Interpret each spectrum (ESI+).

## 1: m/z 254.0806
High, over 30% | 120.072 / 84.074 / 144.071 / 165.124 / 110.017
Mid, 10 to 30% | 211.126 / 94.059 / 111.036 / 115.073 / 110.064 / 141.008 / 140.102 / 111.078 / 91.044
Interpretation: Unassigned. Elutes at 2.7 min.

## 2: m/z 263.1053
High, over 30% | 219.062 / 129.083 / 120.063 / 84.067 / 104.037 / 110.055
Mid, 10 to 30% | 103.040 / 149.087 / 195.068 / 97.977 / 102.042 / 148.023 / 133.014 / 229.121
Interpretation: Low-mass fragments fit 103.040 C4H7O3+. Elutes at 2.9 min.

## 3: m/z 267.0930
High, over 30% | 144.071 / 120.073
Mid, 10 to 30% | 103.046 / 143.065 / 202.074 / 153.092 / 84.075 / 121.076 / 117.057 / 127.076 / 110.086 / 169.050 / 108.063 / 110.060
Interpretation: Low-mass fragments fit 110.060 C6H8NO+. Elutes at 3.1 min.

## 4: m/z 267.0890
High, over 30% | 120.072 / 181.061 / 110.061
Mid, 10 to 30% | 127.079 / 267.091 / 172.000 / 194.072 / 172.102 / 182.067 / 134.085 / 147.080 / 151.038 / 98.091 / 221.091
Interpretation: Low-mass fragments fit 110.061 C6H8NO+. Elutes at 3.2 min.

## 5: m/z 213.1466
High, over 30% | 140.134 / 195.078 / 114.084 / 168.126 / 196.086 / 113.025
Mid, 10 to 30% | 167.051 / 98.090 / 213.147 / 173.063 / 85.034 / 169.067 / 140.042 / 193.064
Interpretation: Unknown. Elutes at 3.4 min.

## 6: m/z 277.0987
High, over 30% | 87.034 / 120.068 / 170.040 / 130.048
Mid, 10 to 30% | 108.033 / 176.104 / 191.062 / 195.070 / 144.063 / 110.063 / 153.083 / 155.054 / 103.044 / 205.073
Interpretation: Not annotated. Elutes at 3.4 min.

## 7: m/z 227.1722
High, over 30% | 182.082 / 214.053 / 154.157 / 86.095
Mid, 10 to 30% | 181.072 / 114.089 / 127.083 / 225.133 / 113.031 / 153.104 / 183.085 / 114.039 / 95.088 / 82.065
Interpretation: Unassigned. Elutes at 3.8 min.

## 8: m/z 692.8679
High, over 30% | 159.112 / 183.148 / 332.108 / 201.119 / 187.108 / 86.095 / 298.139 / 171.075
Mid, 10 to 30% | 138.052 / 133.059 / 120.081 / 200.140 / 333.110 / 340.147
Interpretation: Low-mass fragments fit 120.081 C8H10N+. Commonly read as 120.081 (phenylalanine immonium), though other structures fit. Elutes at 4.0 min.

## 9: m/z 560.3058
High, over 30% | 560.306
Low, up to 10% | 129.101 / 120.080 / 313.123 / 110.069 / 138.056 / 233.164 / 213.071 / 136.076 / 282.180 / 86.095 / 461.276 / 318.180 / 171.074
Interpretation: Low-mass fragments fit 136.076 C8H10NO+, 120.080 C8H10N+. Commonly read as 136.076 (tyrosine immonium), 120.080 (phenylalanine immonium), though other structures fit. Elutes at 4.0 min.

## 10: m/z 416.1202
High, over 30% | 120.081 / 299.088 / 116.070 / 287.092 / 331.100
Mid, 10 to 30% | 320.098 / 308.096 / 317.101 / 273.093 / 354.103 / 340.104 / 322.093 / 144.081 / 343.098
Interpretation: Likely iron adduct ion: FeC17H30NO5S+. Estimated probability 0.52. Elutes at 4.1 min.

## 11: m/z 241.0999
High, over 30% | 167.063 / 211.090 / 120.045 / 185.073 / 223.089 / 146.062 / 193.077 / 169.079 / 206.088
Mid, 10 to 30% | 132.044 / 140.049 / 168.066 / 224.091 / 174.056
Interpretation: Losses from the precursor: H2O to 223.089, CH2O to 211.090. Elutes at 4.2 min.

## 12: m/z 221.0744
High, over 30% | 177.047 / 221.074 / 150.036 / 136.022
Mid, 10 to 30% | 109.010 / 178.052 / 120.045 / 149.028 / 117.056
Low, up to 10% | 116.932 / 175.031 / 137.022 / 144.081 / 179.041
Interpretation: Likely 2-(4-Morpholinyl)benzothiazole, c1ccc2sc(N3CCOCC3)nc2c1 (C11H12N2OS, [M+H]+). Likely class: Benzothiazoles. Estimated probability 0.89. Elutes at 4.2 min.
Possible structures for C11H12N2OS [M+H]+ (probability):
  2-(4-Morpholinyl)benzothiazole, c1ccc2sc(N3CCOCC3)nc2c1, p=89%
  not listed, p=11%
Peaks:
  109.010 C6H5S+ (C5H8N2O lost)
  136.022 C7H6NS+ (piece *c1nc2ccccc2s1)
  144.081 C10H10N+ (CH3NOS lost)
  149.028 C8H7NS+•
  175.031 C9H7N2S+ (C2H6O lost)
  177.047 C9H9N2S+ (C2H4O lost)
  221.074 C11H13N2OS+ (precursor)

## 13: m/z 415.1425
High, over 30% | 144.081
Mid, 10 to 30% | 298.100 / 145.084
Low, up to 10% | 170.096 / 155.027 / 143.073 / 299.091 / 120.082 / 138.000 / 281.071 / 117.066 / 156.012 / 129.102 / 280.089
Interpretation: Low-mass fragments fit 170.096 C12H12N+, 144.081 C10H10N+. Elutes at 4.3 min.

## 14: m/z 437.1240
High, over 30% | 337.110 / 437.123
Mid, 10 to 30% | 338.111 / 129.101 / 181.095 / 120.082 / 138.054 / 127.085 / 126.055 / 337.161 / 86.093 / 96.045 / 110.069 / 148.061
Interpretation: Low-mass fragments fit 96.045 C5H6NO+. Elutes at 4.3 min.

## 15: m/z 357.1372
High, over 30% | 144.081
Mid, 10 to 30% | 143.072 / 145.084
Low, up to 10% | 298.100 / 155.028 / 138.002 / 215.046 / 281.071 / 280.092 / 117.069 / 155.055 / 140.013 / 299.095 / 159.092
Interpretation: Tentatively bacillamide C, CC(=O)NC(C)c1nc(C(=O)NCCc2c[nH]c3ccccc23)cs1 (C18H20N4O2S, [M+H]+). A better scan would help confirm this. Estimated probability 0.58. Elutes at 4.3 min.
Possible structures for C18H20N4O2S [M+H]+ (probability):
  bacillamide C, CC(=O)NC(C)c1nc(C(=O)NCCc2c[nH]c3ccccc23)cs1, p=58%
  not listed, p=42%
Peaks:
  143.072 C10H9N+•
  144.081 C10H10N+
  155.028 C6H7N2OS+
  298.100 C16H16N3OS+ (C2H5NO lost)

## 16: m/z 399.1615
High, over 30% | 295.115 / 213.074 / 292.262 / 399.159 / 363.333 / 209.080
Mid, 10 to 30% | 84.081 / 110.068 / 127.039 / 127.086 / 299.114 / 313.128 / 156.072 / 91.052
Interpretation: Low-mass fragments fit 127.039 C6H7O3+, 84.081 C5H10N+. Commonly read as 84.081 (lysine or pipecolate immonium), though other structures fit. Elutes at 4.4 min.

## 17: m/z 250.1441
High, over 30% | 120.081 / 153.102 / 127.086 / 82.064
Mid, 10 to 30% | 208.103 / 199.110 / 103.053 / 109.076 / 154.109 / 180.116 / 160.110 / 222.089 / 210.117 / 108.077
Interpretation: Best ion formula, uncertain: C14H20NO3+. Elutes at 4.4 min.

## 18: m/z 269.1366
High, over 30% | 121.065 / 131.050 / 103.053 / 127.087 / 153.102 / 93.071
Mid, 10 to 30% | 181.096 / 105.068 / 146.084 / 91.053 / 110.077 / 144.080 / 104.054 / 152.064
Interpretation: Low-mass fragments fit 153.102 C8H13N2O+, 144.080 C10H10N+, 127.087 C6H11N2O+. Elutes at 4.6 min.

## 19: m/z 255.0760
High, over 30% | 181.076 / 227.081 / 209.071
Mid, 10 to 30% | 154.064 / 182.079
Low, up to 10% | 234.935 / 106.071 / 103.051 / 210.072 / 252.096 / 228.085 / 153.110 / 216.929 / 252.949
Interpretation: C14H11N2O3+; most likely C14H10N2O3 as [M+H]+. No structure assigned. Estimated probability 0.82. Elutes at 4.6 min.
Peaks:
  154.064 C11H8N+ (C3H3NO3 lost)
  181.076 C12H9N2+ (C2H2O3 lost)
  209.071 C13H9N2O+ (CH2O2 lost)
  227.081 C13H11N2O2+ (CO lost)

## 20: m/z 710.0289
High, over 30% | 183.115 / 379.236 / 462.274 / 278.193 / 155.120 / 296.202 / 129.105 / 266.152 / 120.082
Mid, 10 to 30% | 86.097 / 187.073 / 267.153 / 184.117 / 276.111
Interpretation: Low-mass fragments fit 86.097 C5H12N+. Commonly read as 86.097 (leucine or isoleucine immonium), though other structures fit. Elutes at 4.7 min.

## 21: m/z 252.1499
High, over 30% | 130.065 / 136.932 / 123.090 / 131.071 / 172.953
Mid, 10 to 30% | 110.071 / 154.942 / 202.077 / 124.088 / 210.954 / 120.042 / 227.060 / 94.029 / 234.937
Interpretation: Best ion formula, uncertain: C16H18N3+. A better scan would help confirm this. Some main peaks are unassigned, so the spectrum may be mixed. Elutes at 5.0 min.

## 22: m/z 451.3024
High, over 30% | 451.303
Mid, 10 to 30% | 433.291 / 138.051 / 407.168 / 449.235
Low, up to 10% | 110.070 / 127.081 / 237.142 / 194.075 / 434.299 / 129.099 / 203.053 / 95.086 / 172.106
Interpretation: Best ion formula, uncertain: C24H44NaO6+. Elutes at 5.0 min.

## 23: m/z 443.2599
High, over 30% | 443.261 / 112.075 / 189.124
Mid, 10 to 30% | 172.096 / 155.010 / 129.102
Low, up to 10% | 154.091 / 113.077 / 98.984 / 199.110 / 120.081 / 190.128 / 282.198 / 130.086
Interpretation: Low-mass fragments fit 120.081 C8H10N+. Commonly read as 120.081 (phenylalanine immonium), though other structures fit. Elutes at 5.0 min.

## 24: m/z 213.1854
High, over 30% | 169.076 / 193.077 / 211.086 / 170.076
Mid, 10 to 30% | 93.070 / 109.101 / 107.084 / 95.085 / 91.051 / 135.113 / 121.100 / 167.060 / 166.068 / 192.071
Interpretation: Best ion formula, uncertain: C13H25O2+. Some main peaks are unassigned, so the spectrum may be mixed. Elutes at 5.1 min.

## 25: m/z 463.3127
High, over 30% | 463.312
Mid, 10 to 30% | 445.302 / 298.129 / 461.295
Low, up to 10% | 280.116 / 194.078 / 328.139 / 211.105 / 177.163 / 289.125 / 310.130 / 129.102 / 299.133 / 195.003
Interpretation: Losses from the precursor: H2O to 445.302. Elutes at 5.2 min.

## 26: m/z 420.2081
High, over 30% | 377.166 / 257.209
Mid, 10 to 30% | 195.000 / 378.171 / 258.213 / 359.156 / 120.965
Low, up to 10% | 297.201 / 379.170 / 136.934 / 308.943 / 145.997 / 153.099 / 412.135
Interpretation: Best ion formula, uncertain: C25H27FN3O2+. Elutes at 5.3 min.

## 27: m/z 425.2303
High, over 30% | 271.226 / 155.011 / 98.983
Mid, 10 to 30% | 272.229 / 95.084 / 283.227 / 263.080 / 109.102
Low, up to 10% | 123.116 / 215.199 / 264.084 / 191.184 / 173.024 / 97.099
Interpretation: Best ion formula, uncertain: C19H38O8P+. Likely class: Glycerophospholipids. Estimated probability 0.87. Elutes at 5.5 min.
Peaks:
  95.084 C7H11+
  98.983 H4O4P+
  109.102 C8H13+
  155.011 C3H8O5P+
  215.199 C13H27O2+
  271.226 C16H31O3+ (C3H7O5P lost)
  283.227 C17H31O3+ (C2H7O5P lost)

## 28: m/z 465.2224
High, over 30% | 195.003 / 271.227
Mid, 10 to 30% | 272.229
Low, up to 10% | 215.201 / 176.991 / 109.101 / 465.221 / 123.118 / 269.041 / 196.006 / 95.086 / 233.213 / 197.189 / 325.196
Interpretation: C19H39NaO9P+; most likely C19H39O9P as [M+Na]+. No structure assigned. Estimated probability 0.95. Elutes at 5.5 min.
Peaks:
  95.086 C7H11+
  109.101 C8H13+
  176.991 C3H7NaO5P+
  195.003 C3H9NaO6P+
  215.201 C13H27O2+
  271.227 C16H31O3+ (C3H8NaO6P lost)
  465.221 C19H39NaO9P+ (precursor)

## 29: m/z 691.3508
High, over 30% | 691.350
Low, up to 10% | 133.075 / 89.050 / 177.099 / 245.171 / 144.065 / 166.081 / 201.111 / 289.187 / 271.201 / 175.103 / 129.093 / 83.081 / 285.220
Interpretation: Low-mass fragments fit 144.065 C6H10NO3+, 133.075 C8H9N2+. Elutes at 5.7 min.

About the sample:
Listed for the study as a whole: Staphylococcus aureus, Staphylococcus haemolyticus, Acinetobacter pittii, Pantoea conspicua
Instrument: maXis
Study design: Bacterial isolates from the International Space Station were extracted with 50% methanol and profiled by C18 LC-MS/MS in positive mode. The study pairs metabolomic data with metagenomes of each isolate. Runs include isolate samples, solvent and resuspension buffer blanks.
This injection: extract: 50% methanol; material: bacterial isolate extract; method: C18 reversed phase, positive mode, maXis Impact
Project: Metabolome vs Metagenome Project
